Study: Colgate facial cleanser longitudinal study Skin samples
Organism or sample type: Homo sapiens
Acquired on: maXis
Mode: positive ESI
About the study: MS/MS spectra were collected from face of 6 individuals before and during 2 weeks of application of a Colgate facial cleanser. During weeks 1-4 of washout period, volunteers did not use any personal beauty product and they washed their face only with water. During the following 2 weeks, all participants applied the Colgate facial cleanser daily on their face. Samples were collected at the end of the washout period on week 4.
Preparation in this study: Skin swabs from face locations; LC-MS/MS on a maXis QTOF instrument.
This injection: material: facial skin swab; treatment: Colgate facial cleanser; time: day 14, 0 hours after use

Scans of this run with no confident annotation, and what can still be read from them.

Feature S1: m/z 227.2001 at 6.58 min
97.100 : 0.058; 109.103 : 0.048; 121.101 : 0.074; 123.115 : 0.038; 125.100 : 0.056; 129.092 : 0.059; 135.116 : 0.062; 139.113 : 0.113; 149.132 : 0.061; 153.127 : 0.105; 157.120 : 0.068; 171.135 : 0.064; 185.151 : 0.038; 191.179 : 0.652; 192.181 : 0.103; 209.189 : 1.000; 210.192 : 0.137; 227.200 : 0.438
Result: Tentatively delta-Tetradecalactone, CCCCCCCCCC1CCCC(=O)O1 or a related isomer (C14H26O2, [M+H]+). Likely class: Lactones. (p = 0.51).
Possible structures for C14H26O2 [M+H]+ (probability): 0.36 delta-Tetradecalactone, CCCCCCCCCC1CCCC(=O)O1; 0.07 gamma-Tetradecalactone, CCCCCCCCCCC1CCC(=O)O1; 0.04 8-heptyloxocan-2-one, CCCCCCCC1CCCCCC(=O)O1; 0.53 not listed
Annotated peaks: 97.100 = C7H13+; 121.101 = C9H13+; 149.132 = C11H17+ (C3H10O2 lost); 153.127 = C10H17O+ (C4H10O lost); 191.179 = C14H23+ (2 H2O lost); 209.189 = C14H25O+ (H2O lost); 227.200 = C14H27O2+ precursor

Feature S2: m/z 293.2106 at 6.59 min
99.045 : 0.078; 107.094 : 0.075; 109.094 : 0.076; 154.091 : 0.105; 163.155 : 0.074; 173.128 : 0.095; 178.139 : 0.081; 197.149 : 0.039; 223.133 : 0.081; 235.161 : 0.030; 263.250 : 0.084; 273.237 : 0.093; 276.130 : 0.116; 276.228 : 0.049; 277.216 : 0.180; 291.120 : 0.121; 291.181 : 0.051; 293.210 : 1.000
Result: Ion formula probably C18H29O3+.

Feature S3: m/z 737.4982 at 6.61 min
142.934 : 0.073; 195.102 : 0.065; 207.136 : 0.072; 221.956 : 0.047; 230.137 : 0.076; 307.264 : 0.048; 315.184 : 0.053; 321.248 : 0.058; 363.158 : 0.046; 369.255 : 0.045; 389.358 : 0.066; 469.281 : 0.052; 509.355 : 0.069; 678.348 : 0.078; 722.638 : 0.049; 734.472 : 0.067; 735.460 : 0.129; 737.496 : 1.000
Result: Ion formula probably C36H74NaO13+. This ion alone may not settle the call.
